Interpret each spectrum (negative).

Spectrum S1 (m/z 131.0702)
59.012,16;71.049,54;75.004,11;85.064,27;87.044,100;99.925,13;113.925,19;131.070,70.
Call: Precursor loses C2H4O2 to 71.049. The spectrum may be mixed. Eluted at 37.4 min. Energy setting: 21.5.

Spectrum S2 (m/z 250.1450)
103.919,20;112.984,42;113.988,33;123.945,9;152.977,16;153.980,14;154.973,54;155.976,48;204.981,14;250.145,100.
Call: Likely inorganic or metal-containing ion. The spectrum may be mixed. Eluted at 37.4 min. Energy setting: 21.5.

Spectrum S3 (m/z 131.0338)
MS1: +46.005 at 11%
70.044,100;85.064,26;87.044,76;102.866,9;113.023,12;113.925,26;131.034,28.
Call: Precursor loses H2O to 113.023, CO2 to 87.044. Eluted at 37.4 min. Energy setting: 21.5.

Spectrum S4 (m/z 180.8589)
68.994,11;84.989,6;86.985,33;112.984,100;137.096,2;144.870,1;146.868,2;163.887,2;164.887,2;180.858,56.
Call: Likely inorganic or metal-containing ion. The spectrum may be mixed. Eluted at 37.4 min. Energy setting: 21.5.

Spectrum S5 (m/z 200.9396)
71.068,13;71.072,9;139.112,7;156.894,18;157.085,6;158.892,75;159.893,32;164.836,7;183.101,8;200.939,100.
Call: Likely inorganic or metal-containing ion. The spectrum may be mixed. Eluted at 37.4 min. Energy setting: 21.5.

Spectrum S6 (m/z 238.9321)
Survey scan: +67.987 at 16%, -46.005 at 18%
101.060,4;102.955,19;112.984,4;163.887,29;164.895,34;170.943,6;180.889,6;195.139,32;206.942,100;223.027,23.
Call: Likely inorganic or metal-containing ion. Eluted at 37.4 min. Energy setting: 21.5.

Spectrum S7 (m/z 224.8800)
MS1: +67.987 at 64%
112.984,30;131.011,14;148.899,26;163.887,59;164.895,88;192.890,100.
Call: Likely inorganic or metal-containing ion. Eluted at 37.4 min. Energy setting: 21.5.

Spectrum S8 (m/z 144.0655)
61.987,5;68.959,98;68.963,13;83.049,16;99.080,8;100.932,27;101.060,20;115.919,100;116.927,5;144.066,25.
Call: Likely inorganic or metal-containing ion. Eluted at 37.4 min. Energy setting: 21.5.

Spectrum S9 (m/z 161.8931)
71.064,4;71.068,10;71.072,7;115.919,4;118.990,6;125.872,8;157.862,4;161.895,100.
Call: Likely inorganic or metal-containing ion. A better scan would help confirm this. The spectrum may be mixed. Eluted at 37.4 min. Energy setting: 21.5.

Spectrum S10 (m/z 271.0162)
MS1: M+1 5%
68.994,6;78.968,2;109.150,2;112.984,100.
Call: Likely inorganic or metal-containing ion. Eluted at 37.5 min. Energy setting: 21.5.

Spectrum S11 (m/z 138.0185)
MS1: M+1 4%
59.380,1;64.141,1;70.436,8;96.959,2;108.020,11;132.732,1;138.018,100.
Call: Likely inorganic or metal-containing ion. A better scan would help confirm this. Eluted at 37.5 min. Energy setting: 21.5.

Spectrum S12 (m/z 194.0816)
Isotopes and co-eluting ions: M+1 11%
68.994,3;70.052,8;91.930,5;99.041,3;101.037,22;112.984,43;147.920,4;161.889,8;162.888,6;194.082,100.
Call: Likely inorganic or metal-containing ion. A better scan would help confirm this. Eluted at 37.5 min. Energy setting: 21.5.

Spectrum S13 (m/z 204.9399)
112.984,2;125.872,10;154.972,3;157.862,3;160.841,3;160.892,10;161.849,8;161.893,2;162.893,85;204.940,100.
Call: Likely inorganic or metal-containing ion. Eluted at 37.5 min. Energy setting: 21.5.

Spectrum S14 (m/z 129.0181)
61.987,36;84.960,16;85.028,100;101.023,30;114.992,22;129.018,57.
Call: Likely inorganic or metal-containing ion. A better scan would help confirm this. The spectrum may be mixed. Eluted at 37.5 min. Energy setting: 21.5.

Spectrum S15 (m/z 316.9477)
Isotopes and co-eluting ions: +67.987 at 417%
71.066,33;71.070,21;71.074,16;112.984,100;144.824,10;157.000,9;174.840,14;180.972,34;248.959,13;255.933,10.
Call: Reads as salt cluster ion (C5HO6F6Na2-). Eluted at 37.5 min. Energy setting: 21.5.

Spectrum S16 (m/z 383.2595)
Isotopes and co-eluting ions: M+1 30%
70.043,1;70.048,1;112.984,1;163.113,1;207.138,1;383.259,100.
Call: Ion C25H35O3-, likely [M-H]- of C25H36O3; structure open. Likely class: Benzene and substituted derivatives. Eluted at 37.5 min. Energy setting: 21.5.
Assigned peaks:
163.113: C11H15O-
207.138: C13H19O2-
383.259: precursor

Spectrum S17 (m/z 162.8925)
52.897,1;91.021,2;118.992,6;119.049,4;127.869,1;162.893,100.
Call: Likely inorganic or metal-containing ion. A better scan would help confirm this. Eluted at 37.5 min. Energy setting: 21.5.

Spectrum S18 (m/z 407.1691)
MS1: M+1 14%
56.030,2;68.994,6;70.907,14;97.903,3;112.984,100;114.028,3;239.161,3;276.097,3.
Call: Ion formula C19H26F3O6-; adduct and structure open. This ion alone may not settle the call. Eluted at 37.5 min. Energy setting: 21.5.

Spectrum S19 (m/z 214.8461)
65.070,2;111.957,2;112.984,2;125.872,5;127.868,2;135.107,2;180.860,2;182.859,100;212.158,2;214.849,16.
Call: Likely inorganic or metal-containing ion. A better scan would help confirm this. The spectrum may be mixed. Eluted at 37.5 min. Energy setting: 21.5.

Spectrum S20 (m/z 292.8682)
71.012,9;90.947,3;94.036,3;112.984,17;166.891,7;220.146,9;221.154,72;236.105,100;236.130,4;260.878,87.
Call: Likely inorganic or metal-containing ion. A better scan would help confirm this. The spectrum may be mixed. Eluted at 37.5 min. Energy setting: 21.5.

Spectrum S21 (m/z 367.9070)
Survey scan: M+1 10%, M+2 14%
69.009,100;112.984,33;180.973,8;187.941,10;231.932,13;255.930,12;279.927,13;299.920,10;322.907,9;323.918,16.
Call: Likely inorganic or metal-containing ion. Eluted at 37.5 min. Energy setting: 21.5.

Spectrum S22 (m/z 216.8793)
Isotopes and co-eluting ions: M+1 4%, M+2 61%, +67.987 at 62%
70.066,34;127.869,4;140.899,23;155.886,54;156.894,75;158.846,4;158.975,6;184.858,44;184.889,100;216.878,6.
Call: Likely inorganic or metal-containing ion. Eluted at 37.5 min. Energy setting: 21.5.

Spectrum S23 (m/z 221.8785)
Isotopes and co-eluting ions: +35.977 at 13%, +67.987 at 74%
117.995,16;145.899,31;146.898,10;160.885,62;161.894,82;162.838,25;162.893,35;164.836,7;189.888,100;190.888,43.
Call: Likely inorganic or metal-containing ion. Eluted at 37.5 min. Energy setting: 21.5.

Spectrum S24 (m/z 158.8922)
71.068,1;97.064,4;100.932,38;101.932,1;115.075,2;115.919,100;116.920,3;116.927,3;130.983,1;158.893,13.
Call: Likely inorganic or metal-containing ion. The spectrum may be mixed. Eluted at 37.6 min. Energy setting: 21.5.

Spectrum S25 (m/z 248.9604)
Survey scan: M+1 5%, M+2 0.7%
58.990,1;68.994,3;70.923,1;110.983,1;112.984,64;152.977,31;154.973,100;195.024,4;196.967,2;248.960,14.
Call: Likely inorganic or metal-containing ion. Eluted at 37.6 min. Energy setting: 21.5.

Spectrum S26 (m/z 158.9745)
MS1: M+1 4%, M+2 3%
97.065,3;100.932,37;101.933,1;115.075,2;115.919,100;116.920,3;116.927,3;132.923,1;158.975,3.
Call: Likely inorganic or metal-containing ion. Eluted at 37.6 min. Energy setting: 21.5.

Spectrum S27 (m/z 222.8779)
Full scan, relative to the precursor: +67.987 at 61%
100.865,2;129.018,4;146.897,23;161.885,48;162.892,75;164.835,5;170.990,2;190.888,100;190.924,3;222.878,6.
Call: Likely inorganic or metal-containing ion. Eluted at 37.6 min. Energy setting: 21.5.

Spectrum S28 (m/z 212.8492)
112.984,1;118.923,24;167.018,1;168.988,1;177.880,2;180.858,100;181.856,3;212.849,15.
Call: Likely inorganic or metal-containing ion. The spectrum may be mixed. Eluted at 37.6 min. Energy setting: 21.5.

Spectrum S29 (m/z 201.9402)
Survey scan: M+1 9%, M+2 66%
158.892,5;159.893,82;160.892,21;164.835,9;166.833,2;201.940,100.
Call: Likely inorganic or metal-containing ion. Eluted at 37.6 min. Energy setting: 21.5.

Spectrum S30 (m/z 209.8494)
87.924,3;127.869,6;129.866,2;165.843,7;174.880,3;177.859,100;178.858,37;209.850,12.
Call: Likely inorganic or metal-containing ion. Eluted at 37.6 min. Energy setting: 21.5.

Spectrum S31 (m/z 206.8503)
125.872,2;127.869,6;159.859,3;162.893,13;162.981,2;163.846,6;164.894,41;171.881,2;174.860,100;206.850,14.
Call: Likely inorganic or metal-containing ion. The spectrum may be mixed. Eluted at 37.6 min. Energy setting: 21.5.

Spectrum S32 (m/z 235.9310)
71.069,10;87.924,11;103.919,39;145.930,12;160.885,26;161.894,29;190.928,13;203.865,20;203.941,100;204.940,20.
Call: Likely inorganic or metal-containing ion. The spectrum may be mixed. Eluted at 37.6 min. Energy setting: 21.5.

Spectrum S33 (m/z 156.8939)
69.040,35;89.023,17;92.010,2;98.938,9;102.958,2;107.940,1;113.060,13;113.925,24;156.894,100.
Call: Likely inorganic or metal-containing ion. A better scan would help confirm this. The spectrum may be mixed. Eluted at 37.6 min. Energy setting: 21.5.

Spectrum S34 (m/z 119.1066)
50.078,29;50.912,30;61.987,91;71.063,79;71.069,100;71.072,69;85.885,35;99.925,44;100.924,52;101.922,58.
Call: Likely inorganic or metal-containing ion. A better scan would help confirm this. The spectrum may be mixed. Eluted at 37.6 min. Energy setting: 21.5.

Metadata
Sample origin: Solanum lycopersicum
Mass spectrometer: Thermo Q Exactive Plus Orbitrap
Preparation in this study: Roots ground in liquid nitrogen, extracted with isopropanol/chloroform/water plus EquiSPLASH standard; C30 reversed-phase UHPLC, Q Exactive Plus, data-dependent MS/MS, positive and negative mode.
Strain: Moneymaker
Treatment: control (no waterlogging)
Material: roots
Method: C30 reversed phase, negative mode
Extract: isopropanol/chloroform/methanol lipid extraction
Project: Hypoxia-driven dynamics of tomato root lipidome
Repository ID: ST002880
